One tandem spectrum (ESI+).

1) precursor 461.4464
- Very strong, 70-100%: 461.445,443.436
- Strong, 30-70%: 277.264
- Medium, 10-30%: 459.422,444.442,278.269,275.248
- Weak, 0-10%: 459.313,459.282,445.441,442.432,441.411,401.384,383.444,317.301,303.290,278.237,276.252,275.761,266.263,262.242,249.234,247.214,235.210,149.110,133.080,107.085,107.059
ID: Losses from the precursor: H2O to 443.436. Ranked ion formulas (unconfirmed): C30H57N2O+ (score 0.91, explains 57%). If right, neutral C30H56N2O, [M+H]+. If C30H57N2O+: fragment formulas: 443.436 C30H55N2+, 277.264 C18H33N2+, 275.248 C18H31N2+, 249.234 C16H29N2+, 107.085 C8H11+. Retention 778 s.

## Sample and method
Organism or sample type: Tunicata
Mass spectrometer: Bruker Maxis qTOF
Preparation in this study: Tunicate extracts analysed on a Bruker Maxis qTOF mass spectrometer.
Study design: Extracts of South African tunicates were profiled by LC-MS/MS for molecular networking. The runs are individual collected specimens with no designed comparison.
Method: Bruker Maxis qTOF
Material: tunicate extract
Setting: South Africa marine collection
Study: South African Tunicate Collection
